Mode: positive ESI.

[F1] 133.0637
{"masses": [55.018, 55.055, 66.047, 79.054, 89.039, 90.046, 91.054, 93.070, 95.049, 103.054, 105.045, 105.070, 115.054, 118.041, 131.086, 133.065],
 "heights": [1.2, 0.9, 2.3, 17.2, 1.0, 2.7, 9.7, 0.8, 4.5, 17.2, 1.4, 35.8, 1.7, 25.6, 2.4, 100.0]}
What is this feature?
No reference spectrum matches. Formula: undetermined. Precursor loses CO to 105.070, CH2O to 103.054, C2H2O to 91.054. Small ions: 105.070 C8H9+, 103.054 C8H7+, 95.049 C6H7O+, 91.054 C7H7+, 79.054 C6H7+. Possible markers: 91.054 (benzyl or tropylium). Retention time: 3.9 min.

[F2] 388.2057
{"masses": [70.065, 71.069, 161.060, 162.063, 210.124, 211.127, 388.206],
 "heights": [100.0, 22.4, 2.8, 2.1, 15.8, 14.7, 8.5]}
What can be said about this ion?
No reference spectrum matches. Candidate ion formulas, none certain: C21H30N3O2S+ (score 0.15, explains 61%). Small ions: 70.065 C4H8N+. Possible markers: 70.065 (proline immonium). Retention time: 3.9 min.

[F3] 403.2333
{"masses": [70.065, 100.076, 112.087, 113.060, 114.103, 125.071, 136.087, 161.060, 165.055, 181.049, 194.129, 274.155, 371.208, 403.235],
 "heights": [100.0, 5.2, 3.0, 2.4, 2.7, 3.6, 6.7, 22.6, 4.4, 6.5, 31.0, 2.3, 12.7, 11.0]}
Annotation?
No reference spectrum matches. Formula: undetermined. Precursor loses CH4O to 371.208. Small ions: 136.087 C7H10N3+, 100.076 C5H10NO+, 70.065 C4H8N+. Possible markers: 70.065 (proline immonium). Retention time: 3.9 min.

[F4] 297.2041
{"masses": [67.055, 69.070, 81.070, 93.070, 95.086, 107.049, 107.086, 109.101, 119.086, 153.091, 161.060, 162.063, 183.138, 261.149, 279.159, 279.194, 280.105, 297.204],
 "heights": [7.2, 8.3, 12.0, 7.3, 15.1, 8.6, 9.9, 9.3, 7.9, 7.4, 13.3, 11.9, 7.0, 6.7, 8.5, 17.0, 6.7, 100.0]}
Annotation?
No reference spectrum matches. Candidate ion formulas, none certain: C15H30NaO4+ (score 0.18, explains 81%). Precursor loses H2O to 279.194. Small ions: 109.101 C8H13+, 107.086 C8H11+, 107.049 C7H7O+, 95.086 C7H11+, 93.070 C7H9+, 81.070 C6H9+, 69.070 C5H9+, 67.055 C5H7+. Retention time: 3.9 min.

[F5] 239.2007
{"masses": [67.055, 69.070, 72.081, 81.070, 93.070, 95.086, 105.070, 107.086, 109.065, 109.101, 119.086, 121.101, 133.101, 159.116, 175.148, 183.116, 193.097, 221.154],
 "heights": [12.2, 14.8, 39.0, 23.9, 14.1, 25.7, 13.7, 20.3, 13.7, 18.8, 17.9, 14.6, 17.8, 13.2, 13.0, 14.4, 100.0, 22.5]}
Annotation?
The ion is C15H27O2+. (p = 0.98). Retention time: 3.9 min.
Peaks:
m/z 175.148 C13H19+ (loss of C2H8O2)
m/z 159.116 C12H15+ (loss of C3H12O2)
m/z 119.086 C9H11+ (loss of C6H16O2)
m/z 109.101 C8H13+ (loss of C7H14O2)
m/z 109.065 C7H9O+ (loss of C8H18O)
m/z 107.086 C8H11+ (loss of C7H16O2)
m/z 105.070 C8H9+ (loss of C7H18O2)
m/z 95.086 C7H11+ (loss of C8H16O2)
m/z 93.070 C7H9+ (loss of C8H18O2)
m/z 81.070 C6H9+ (loss of C9H18O2)
m/z 69.070 C5H9+ (loss of C10H18O2)
m/z 67.055 C5H7+ (loss of C10H20O2)

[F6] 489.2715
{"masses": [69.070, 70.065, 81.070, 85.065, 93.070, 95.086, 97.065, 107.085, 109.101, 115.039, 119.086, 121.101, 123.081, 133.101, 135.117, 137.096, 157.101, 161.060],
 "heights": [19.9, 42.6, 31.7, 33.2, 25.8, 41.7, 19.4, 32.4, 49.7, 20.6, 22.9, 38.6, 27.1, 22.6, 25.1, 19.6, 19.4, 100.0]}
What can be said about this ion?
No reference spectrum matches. Candidate ion formulas, none certain: C25H37N4O6+ (score 0.12, explains 95%). Small ions: 157.101 C12H13+, 137.096 C9H13O+, 119.086 C9H11+, 115.039 C5H7O3+, 109.101 C8H13+, 107.085 C8H11+, 97.065 C6H9O+, 95.086 C7H11+, 93.070 C7H9+, 85.065 C5H9O+, 81.070 C6H9+, 70.065 C4H8N+, 69.070 C5H9+. Possible markers: 70.065 (proline immonium). Retention time: 4.0 min.

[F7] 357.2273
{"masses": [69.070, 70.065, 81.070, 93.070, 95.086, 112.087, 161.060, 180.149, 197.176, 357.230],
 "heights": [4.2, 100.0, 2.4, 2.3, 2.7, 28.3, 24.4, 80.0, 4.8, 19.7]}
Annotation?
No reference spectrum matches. Formula: undetermined. Small ions: 112.087 C5H10N3+, 70.065 C4H8N+. Possible markers: 70.065 (proline immonium). Retention time: 4.0 min.

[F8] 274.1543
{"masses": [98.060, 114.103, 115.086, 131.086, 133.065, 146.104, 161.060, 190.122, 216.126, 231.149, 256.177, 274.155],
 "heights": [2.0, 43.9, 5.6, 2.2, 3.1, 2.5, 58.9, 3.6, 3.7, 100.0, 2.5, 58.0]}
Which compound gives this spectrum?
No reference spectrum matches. Candidate ion formulas, none certain: C15H20N3O2+ (score 0.09, explains 89%). Precursor loses HNCO to 231.149. Small ions: 115.086 C5H11N2O+, 114.103 C5H12N3+. Retention time: 4.0 min.

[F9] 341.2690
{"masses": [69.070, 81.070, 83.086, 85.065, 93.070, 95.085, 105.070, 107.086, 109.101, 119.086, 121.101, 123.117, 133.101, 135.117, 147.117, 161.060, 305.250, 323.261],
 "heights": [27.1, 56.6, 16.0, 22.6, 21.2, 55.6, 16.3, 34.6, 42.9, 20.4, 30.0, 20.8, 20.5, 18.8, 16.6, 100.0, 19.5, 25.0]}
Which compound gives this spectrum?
The ion is C20H37O4+. (p = 1.00). Retention time: 4.0 min.
Peaks:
m/z 147.117 C11H15+ (loss of C9H22O4)
m/z 123.117 C9H15+
m/z 119.086 C9H11+
m/z 109.101 C8H13+
m/z 107.086 C8H11+
m/z 105.070 C8H9+
m/z 95.085 C7H11+
m/z 93.070 C7H9+
m/z 85.065 C5H9O+
m/z 83.086 C6H11+
m/z 81.070 C6H9+
m/z 69.070 C5H9+

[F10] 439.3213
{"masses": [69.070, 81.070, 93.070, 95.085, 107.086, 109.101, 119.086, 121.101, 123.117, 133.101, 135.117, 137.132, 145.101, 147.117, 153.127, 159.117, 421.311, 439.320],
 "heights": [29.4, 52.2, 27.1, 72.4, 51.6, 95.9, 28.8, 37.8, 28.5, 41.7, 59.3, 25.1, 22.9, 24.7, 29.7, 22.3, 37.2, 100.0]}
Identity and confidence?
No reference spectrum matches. Formula: undetermined. Precursor loses H2O to 421.311. Small ions: 159.117 C12H15+, 153.127 C10H17O+, 147.117 C11H15+, 145.101 C11H13+, 137.132 C10H17+, 123.117 C9H15+, 119.086 C9H11+, 109.101 C8H13+, 107.086 C8H11+, 95.085 C7H11+, 93.070 C7H9+, 81.070 C6H9+, 69.070 C5H9+. Retention time: 4.0 min.

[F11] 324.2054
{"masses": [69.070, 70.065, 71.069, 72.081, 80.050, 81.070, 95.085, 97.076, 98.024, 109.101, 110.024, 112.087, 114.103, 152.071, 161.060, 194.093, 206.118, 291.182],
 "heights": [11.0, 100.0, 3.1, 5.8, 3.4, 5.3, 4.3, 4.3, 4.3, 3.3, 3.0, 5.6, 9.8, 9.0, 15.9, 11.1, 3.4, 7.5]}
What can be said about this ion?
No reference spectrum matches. Formula: undetermined. Small ions: 114.103 C5H12N3+, 112.087 C5H10N3+, 81.070 C6H9+, 72.081 C4H10N+, 70.065 C4H8N+, 69.070 C5H9+. Possible markers: 70.065 (proline immonium). Retention time: 4.1 min.

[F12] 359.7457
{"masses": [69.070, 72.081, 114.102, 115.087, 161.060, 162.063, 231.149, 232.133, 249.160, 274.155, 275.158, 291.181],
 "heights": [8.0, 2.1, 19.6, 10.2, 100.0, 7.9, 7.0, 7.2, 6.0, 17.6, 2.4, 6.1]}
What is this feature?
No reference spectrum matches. Formula: undetermined. Small ions: 115.087 C5H11N2O+, 114.102 C5H12N3+, 69.070 C5H9+. Retention time: 4.1 min.

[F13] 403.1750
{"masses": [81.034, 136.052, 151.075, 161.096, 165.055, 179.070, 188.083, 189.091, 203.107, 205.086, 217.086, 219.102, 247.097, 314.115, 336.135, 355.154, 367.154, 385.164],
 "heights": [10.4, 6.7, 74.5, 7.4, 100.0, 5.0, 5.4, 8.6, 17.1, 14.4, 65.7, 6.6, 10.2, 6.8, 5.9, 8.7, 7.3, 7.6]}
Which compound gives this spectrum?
Tentatively Magnone a, COc1ccc(C(=O)C2COC(c3ccc(OC)c(OC)c3)C2CO)cc1OC or a related isomer (C22H26O7, [M+H]+). Class: Furanoid lignans. (p = 0.52). Retention time: 4.2 min.
Peaks:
m/z 385.164 C22H25O6+ (loss of H2O)
m/z 367.154 C22H23O5+ (loss of 2 H2O)
m/z 355.154 C21H23O5+ (loss of CH4O2)
m/z 247.097 C14H15O4+ (loss of C8H12O3)
m/z 219.102 C13H15O3+ (loss of C9H12O4)
m/z 217.086 C13H13O3+ (loss of C9H14O4)
m/z 205.086 C12H13O3+ (loss of C10H14O4)
m/z 203.107 C13H15O2+
m/z 189.091 C12H13O2+
m/z 179.070 C10H11O3+
m/z 165.055 C9H9O3+
m/z 161.096 C11H13O+
m/z 151.075 C9H11O2+
m/z 81.034 C5H5O+
Possible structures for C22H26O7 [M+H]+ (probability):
0.33 Magnone a, COc1ccc(C(=O)C2COC(c3ccc(OC)c(OC)c3)C2CO)cc1OC
0.67 not listed

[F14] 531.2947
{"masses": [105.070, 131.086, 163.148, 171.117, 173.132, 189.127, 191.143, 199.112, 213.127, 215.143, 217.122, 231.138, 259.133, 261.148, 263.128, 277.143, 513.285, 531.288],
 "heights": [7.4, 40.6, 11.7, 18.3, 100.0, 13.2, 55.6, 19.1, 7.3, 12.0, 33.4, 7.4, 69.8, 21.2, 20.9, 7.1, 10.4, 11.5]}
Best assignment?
C30H43O8+; most likely C30H42O8 as [M+H]+. No structure assigned. (p = 0.71). Retention time: 4.3 min.
Peaks:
m/z 513.285 C30H41O7+ (loss of H2O)
m/z 277.143 C16H21O4+
m/z 263.128 C15H19O4+
m/z 261.148 C16H21O3+
m/z 259.133 C16H19O3+
m/z 231.138 C15H19O2+
m/z 217.122 C14H17O2+
m/z 215.143 C15H19O+
m/z 213.127 C15H17O+
m/z 199.112 C14H15O+
m/z 191.143 C13H19O+
m/z 189.127 C13H17O+
m/z 173.132 C13H17+
m/z 171.117 C13H15+
m/z 163.148 C12H19+
m/z 131.086 C10H11+
m/z 105.070 C8H9+

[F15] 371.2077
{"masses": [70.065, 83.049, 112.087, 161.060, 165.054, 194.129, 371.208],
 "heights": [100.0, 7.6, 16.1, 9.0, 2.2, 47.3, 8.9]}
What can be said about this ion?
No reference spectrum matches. Candidate ion formulas, none certain: C20H27N4O3+ (score 0.85, explains 100%). Top candidate: [M+H]+ of C20H26N4O3. Assuming C20H27N4O3+: fragments: 194.129 C10H16N3O+, 161.060 C10H9O2+, 112.087 C5H10N3+, 83.049 C5H7O+, 70.065 C4H8N+. Retention time: 4.3 min.

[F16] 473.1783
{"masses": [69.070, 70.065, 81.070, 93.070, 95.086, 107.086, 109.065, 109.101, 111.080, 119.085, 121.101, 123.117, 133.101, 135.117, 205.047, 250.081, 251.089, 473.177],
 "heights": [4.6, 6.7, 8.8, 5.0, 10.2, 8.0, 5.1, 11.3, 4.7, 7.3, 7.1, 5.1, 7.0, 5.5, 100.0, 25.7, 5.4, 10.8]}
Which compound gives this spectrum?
Ion formula probably C23H30NaO9+. (p = 0.55). Retention time: 4.3 min.
Peaks:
m/z 473.177 precursor
m/z 251.089 C11H16NaO5+
m/z 250.081 C11H15NaO5+•
m/z 205.047 C9H10NaO4+
m/z 123.117 C9H15+
m/z 119.085 C9H11+
m/z 111.080 C7H11O+
m/z 109.101 C8H13+
m/z 109.065 C7H9O+
m/z 107.086 C8H11+
m/z 95.086 C7H11+
m/z 93.070 C7H9+
m/z 81.070 C6H9+
m/z 69.070 C5H9+

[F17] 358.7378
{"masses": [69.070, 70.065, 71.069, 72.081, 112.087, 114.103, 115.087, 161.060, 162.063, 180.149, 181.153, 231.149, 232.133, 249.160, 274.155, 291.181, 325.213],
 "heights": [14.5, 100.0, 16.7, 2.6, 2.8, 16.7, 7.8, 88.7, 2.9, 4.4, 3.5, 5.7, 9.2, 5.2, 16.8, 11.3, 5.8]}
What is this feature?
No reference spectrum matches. Formula: undetermined. Small ions: 115.087 C5H11N2O+, 114.103 C5H12N3+, 70.065 C4H8N+, 69.070 C5H9+. Possible markers: 70.065 (proline immonium). Retention time: 4.3 min.

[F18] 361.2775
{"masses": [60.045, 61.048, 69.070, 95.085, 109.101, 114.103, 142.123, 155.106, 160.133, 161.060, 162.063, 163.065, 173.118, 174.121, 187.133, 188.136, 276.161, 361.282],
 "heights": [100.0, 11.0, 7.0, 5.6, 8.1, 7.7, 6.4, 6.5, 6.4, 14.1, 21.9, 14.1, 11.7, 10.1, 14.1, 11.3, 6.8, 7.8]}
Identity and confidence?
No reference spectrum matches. Formula: undetermined. Small ions: 173.118 C9H17O3+, 160.133 C8H18NO2+, 155.106 C9H15O2+, 142.123 C8H16NO+, 114.103 C5H12N3+, 109.101 C8H13+, 95.085 C7H11+, 69.070 C5H9+, 60.045 C2H6NO+. Retention time: 4.3 min.

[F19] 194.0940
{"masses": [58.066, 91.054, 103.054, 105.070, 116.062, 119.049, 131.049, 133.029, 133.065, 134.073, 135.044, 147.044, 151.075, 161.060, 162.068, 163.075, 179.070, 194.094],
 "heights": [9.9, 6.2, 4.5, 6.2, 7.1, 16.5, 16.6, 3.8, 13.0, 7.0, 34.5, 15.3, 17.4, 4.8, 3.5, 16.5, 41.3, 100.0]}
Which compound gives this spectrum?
Likely calcium adduct ion: CaC5H18N2O3+. (p = 0.54). Retention time: 4.8 min.

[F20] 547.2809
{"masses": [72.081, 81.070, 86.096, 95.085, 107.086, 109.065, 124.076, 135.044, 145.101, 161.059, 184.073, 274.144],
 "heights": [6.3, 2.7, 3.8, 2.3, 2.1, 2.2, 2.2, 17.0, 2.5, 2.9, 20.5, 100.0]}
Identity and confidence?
Ion formula probably C32H39N2O6+. (p = 0.61). Retention time: 4.8 min.
Peaks:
m/z 274.144 C16H20NO3+
m/z 184.073 C9H12O4+•
m/z 135.044 C8H7O2+
m/z 72.081 C4H10N+

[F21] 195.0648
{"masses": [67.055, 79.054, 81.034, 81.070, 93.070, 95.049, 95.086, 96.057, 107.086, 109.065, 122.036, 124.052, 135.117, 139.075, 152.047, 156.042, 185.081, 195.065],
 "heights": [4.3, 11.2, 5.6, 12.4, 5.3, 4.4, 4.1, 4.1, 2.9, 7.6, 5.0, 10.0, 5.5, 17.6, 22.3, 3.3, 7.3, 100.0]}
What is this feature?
Tentatively 3,4,5-Trimethoxybenzoic acid, COc1cc(C(=O)O)cc(OC)c1OC (C10H12O5, [M+H-H2O]+). (p = 0.51). Retention time: 5.0 min.
Peaks:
m/z 195.065 precursor
m/z 156.042 C7H8O4+•
m/z 152.047 C8H8O3+•
m/z 139.075 C8H11O2+ (loss of C2O2)
m/z 124.052 C7H8O2+•
m/z 122.036 C7H6O2+•
m/z 109.065 C7H9O+ (loss of C3H2O3)
m/z 107.086 C8H11+ (loss of C2O4)
m/z 95.086 C7H11+ (loss of C3O4)
m/z 95.049 C6H7O+ (loss of C4H4O3)
m/z 93.070 C7H9+ (loss of C3H2O4)
m/z 81.070 C6H9+ (loss of C4H2O4)
m/z 81.034 C5H5O+ (loss of C5H6O3)
m/z 79.054 C6H7+ (loss of C4H4O4)
m/z 67.055 C5H7+ (loss of C5H4O4)
Possible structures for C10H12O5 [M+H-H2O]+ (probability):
0.51 3,4,5-Trimethoxybenzoic acid, COc1cc(C(=O)O)cc(OC)c1OC
0.49 not listed

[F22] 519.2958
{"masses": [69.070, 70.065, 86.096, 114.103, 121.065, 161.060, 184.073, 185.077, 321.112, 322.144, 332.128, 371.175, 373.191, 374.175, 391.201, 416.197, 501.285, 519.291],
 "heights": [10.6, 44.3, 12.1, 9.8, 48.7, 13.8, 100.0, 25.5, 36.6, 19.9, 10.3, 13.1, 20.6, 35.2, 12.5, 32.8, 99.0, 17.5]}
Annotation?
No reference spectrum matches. Candidate ion formulas, none certain: C30H39N4O4+ (score 0.18, explains 95%). Precursor loses H2O to 501.285. Small ions: 121.065 C8H9O+, 114.103 C5H12N3+, 86.096 C5H12N+, 70.065 C4H8N+, 69.070 C5H9+. Possible markers: 70.065 (proline immonium). Retention time: 5.0 min.

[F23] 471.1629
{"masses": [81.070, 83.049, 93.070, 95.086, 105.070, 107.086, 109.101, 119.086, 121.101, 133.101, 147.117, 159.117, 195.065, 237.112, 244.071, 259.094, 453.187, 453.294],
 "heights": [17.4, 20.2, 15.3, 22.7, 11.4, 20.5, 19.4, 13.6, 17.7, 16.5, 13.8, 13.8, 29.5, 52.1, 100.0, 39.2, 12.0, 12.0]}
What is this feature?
Ion formula probably C23H28NaO9+. (p = 0.53). Retention time: 5.0 min.
Peaks:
m/z 259.094 C13H16NaO4+
m/z 244.071 C12H13NaO4+•
m/z 237.112 C13H17O4+
m/z 195.065 C10H11O4+
m/z 159.117 C12H15+
m/z 147.117 C11H15+
m/z 119.086 C9H11+
m/z 109.101 C8H13+
m/z 107.086 C8H11+
m/z 105.070 C8H9+
m/z 95.086 C7H11+
m/z 93.070 C7H9+
m/z 83.049 C5H7O+
m/z 81.070 C6H9+

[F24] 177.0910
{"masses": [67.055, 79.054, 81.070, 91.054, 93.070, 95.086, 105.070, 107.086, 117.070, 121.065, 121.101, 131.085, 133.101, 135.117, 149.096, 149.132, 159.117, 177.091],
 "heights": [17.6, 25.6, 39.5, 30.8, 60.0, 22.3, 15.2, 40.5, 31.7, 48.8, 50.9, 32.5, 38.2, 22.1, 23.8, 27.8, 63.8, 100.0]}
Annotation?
The ion is C11H13O2+. (p = 1.00). Retention time: 5.2 min.
Peaks:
m/z 177.091 precursor
m/z 149.096 C10H13O+ (loss of CO)
m/z 131.085 C10H11+ (loss of CH2O2)
m/z 121.065 C8H9O+ (loss of C3H4O)
m/z 117.070 C9H9+ (loss of C2H4O2)
m/z 107.086 C8H11+ (loss of C3H2O2)
m/z 105.070 C8H9+ (loss of C3H4O2)
m/z 95.086 C7H11+ (loss of C4H2O2)
m/z 93.070 C7H9+ (loss of C4H4O2)
m/z 91.054 C7H7+ (loss of C4H6O2)
m/z 81.070 C6H9+ (loss of C5H4O2)
m/z 79.054 C6H7+ (loss of C5H6O2)
m/z 67.055 C5H7+ (loss of C6H6O2)
Possible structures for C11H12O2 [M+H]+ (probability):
0.06 Cinnamyl acetate, CC(=O)OCC=Cc1ccccc1
0.05 Allyl phenylacetate, C=CCOC(=O)Cc1ccccc1
0.89 not listed

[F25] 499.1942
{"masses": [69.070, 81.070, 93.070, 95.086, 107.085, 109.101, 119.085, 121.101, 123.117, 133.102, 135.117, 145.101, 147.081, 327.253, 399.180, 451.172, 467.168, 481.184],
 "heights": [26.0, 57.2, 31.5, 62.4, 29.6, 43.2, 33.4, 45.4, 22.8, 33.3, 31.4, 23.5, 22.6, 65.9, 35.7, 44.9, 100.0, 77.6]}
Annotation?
Ion formula probably C25H32NaO9+. (p = 0.53). Retention time: 5.3 min.
Peaks:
m/z 481.184 C25H30NaO8+ (loss of H2O)
m/z 467.168 C24H28NaO8+ (loss of CH4O)
m/z 451.172 C24H28NaO7+ (loss of CH4O2)
m/z 399.180 C23H27O6+ (loss of C2H5NaO3)
m/z 147.081 C10H11O+
m/z 145.101 C11H13+
m/z 123.117 C9H15+
m/z 119.085 C9H11+
m/z 109.101 C8H13+
m/z 107.085 C8H11+
m/z 95.086 C7H11+
m/z 93.070 C7H9+
m/z 81.070 C6H9+
m/z 69.070 C5H9+

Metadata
Source given for the study: environmental samples
MS platform: Q Exactive
Preparation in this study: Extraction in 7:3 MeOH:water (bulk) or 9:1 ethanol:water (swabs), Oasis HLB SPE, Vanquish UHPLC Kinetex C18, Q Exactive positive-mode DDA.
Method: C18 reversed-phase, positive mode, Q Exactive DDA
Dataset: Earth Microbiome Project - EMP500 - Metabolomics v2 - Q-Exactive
